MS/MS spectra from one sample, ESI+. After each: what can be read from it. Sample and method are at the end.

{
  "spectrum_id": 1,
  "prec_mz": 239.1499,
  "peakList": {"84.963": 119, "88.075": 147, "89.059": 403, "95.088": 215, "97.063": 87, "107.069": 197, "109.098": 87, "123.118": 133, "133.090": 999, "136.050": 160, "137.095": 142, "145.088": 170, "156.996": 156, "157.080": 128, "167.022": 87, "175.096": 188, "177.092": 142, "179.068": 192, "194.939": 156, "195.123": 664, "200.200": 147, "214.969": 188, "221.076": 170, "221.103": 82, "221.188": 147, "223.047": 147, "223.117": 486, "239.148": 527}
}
Ion formula C10H23O6+; adduct and structure open. This scan alone may not settle the call. Much of the strong signal is not assigned to this ion. It comes off at 143 s.

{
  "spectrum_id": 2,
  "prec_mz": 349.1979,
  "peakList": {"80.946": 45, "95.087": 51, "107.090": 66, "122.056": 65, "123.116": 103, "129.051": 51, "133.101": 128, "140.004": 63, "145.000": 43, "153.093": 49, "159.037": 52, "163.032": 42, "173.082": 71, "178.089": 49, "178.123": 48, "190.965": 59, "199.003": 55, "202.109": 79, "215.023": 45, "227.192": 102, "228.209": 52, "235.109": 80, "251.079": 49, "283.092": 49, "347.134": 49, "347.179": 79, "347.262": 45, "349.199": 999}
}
Fragments with one fitting formula: 133.101 C10H13+, 123.116 C9H15+. It comes off at 145 s.

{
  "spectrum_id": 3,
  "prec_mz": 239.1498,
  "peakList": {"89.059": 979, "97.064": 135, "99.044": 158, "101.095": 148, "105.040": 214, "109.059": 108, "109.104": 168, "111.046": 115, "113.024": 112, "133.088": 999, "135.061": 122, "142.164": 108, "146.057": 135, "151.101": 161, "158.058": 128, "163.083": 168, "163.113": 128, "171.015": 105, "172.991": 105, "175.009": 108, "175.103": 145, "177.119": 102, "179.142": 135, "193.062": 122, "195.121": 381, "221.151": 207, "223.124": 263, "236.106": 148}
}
Ion formula probably C10H23O6+. Much of the strong signal is not assigned to this ion. It comes off at 145 s.

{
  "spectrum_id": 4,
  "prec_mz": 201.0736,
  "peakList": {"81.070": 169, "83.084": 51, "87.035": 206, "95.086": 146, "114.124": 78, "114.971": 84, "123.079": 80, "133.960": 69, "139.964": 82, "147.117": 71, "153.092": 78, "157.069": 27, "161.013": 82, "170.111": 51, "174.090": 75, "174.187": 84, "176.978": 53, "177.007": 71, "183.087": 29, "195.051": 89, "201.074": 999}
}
Unknown. It comes off at 145 s.

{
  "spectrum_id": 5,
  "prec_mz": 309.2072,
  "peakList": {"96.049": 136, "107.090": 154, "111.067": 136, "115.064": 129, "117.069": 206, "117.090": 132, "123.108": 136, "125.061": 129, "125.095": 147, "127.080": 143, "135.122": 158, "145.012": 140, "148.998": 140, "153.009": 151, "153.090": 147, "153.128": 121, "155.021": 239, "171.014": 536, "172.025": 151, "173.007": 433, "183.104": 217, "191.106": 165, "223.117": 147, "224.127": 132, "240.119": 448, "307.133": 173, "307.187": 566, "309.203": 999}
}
Fragments with one fitting formula: 125.061 C7H9O2+. It comes off at 146 s.

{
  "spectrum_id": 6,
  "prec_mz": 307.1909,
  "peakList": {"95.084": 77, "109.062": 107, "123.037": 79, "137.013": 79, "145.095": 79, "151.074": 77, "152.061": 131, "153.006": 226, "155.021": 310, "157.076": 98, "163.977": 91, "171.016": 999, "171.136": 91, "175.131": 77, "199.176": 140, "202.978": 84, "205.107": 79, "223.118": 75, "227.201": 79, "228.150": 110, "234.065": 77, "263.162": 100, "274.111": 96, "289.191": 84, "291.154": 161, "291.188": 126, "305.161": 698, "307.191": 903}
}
Fragments with one fitting formula: 157.076 C10H9N2+. It comes off at 146 s.

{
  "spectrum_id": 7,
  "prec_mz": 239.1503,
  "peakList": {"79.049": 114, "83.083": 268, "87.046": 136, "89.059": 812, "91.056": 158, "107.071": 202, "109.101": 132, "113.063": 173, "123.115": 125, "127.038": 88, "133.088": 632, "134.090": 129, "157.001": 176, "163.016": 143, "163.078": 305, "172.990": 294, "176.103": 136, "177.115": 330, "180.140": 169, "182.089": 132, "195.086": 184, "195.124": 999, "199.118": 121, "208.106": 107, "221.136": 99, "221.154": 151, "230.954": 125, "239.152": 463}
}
Ion formula probably C10H23O6+. This scan alone may not settle the call. Much of the strong signal is not assigned to this ion. It comes off at 147 s.

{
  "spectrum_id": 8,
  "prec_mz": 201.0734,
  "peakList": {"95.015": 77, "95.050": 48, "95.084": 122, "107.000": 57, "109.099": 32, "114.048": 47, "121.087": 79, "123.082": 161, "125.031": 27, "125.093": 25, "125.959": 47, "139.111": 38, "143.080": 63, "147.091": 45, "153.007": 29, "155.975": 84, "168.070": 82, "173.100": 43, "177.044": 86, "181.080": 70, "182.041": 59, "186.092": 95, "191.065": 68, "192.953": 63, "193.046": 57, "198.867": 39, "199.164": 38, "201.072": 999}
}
Fragments with one fitting formula: 121.087 C5H13O3+. It comes off at 148 s.

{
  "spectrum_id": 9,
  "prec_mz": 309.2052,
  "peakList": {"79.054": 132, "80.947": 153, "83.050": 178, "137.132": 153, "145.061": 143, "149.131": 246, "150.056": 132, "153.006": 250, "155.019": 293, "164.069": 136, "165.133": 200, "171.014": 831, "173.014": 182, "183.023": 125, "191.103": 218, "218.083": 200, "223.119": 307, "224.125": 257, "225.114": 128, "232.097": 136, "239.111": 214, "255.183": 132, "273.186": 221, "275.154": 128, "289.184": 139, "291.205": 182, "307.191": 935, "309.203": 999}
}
Fragments with one fitting formula: 137.132 C10H17+, 83.050 C5H7O+, 79.054 C6H7+. It comes off at 148 s.

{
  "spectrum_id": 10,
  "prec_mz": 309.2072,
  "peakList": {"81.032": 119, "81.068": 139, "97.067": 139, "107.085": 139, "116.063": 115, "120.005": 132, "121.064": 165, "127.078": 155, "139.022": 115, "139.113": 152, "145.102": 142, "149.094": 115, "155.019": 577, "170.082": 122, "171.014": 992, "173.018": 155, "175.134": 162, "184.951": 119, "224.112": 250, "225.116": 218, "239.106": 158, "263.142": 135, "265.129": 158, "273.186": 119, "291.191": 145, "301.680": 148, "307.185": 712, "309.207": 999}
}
Losses from the precursor: 2 H2O to 273.186. Fragments with one fitting formula: 107.085 C8H11+. It comes off at 150 s.

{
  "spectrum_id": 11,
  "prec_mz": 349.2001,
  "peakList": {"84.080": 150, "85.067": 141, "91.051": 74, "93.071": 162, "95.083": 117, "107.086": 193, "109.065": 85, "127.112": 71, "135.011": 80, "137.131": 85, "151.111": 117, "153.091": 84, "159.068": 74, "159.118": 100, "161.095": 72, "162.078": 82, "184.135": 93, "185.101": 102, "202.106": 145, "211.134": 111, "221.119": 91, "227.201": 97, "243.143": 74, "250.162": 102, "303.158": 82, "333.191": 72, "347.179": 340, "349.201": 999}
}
Losses from the precursor: C2H6O to 303.158. Fragments with one fitting formula: 109.065 C7H9O+, 107.086 C8H11+. It comes off at 150 s.

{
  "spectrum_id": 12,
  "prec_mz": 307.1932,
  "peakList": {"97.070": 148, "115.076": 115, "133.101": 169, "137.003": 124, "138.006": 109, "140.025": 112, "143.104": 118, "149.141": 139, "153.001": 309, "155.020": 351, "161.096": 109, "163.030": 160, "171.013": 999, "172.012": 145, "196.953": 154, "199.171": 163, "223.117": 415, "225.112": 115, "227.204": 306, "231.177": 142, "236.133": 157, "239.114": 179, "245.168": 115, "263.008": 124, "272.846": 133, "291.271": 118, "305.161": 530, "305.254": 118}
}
Fragments with one fitting formula: 133.101 C10H13+, 115.076 C6H11O2+. It comes off at 151 s.

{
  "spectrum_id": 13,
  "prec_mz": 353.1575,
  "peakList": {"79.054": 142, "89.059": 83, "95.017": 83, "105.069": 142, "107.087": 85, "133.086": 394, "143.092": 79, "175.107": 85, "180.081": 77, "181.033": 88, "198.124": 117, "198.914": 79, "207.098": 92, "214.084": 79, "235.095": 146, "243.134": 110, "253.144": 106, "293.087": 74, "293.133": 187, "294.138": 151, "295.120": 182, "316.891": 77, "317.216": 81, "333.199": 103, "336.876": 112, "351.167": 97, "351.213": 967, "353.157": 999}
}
Ion formula probably C16H26NaO7+. It comes off at 153 s.

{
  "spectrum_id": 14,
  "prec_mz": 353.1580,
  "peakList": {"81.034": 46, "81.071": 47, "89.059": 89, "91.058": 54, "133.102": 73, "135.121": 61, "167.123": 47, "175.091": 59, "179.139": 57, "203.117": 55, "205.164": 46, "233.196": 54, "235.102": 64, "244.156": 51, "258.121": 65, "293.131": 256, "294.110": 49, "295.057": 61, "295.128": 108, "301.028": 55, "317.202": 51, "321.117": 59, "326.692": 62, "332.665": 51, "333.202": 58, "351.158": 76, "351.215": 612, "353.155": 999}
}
Fragments with one fitting formula: 89.059 C4H9O2+, 81.034 C5H5O+. It comes off at 153 s.

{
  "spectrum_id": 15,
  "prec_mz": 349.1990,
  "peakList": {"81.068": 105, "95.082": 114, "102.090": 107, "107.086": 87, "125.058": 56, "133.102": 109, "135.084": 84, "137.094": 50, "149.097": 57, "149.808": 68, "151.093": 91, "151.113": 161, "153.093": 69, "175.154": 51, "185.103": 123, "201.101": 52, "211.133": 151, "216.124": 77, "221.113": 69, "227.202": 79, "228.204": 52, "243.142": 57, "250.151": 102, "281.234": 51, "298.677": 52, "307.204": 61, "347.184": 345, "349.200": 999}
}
Fragments with one fitting formula: 149.097 C10H13O+, 133.102 C10H13+, 107.086 C8H11+. It comes off at 153 s.

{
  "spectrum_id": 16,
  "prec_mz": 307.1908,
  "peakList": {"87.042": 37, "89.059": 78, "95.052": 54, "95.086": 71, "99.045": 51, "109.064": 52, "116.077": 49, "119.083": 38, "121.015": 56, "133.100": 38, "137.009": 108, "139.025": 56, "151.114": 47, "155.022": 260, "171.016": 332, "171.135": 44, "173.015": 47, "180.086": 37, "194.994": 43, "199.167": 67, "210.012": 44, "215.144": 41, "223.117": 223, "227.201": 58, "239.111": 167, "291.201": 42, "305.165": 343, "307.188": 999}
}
Fragments with one fitting formula: 95.086 C7H11+, 89.059 C4H9O2+. Commonly read as 89.059 (polyethylene glycol unit), though other structures fit. It comes off at 154 s.

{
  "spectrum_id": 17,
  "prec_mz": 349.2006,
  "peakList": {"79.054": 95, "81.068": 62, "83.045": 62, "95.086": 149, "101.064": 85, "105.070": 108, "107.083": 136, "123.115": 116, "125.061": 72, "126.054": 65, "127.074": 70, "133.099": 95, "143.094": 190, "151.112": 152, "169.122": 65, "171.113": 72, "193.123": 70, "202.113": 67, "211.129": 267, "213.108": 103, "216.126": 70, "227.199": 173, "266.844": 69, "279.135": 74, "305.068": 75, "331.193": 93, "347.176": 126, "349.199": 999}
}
Ion C20H29O5+, likely [M+H]+ of C20H28O5; structure open. It comes off at 154 s.

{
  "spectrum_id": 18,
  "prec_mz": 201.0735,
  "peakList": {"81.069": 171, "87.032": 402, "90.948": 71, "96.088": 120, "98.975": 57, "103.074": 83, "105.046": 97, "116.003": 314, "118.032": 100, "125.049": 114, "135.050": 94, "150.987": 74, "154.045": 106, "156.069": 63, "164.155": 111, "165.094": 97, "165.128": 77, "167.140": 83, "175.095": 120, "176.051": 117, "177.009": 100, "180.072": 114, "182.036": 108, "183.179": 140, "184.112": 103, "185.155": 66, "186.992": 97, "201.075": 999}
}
Fragments with one fitting formula: 81.069 C6H9+. It comes off at 155 s.

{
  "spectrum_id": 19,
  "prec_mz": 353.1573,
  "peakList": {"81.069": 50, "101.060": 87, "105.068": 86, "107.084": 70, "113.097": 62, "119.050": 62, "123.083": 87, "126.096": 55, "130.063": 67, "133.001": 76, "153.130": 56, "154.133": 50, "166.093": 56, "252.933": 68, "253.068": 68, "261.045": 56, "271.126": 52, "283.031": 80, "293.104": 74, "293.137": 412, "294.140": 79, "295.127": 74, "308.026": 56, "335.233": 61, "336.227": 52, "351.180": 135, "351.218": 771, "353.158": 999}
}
Losses from the precursor: C2H4O2 to 293.137. Fragments with one fitting formula: 154.133 C8H16N3+, 101.060 C5H9O2+, 81.069 C6H9+. It comes off at 155 s.

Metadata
MS platform: maXis
Run type: blank
Method: RP C18 LC-MS/MS positive, maXis qTOF
Project: AMG 500 antibiotics 09222016
Repository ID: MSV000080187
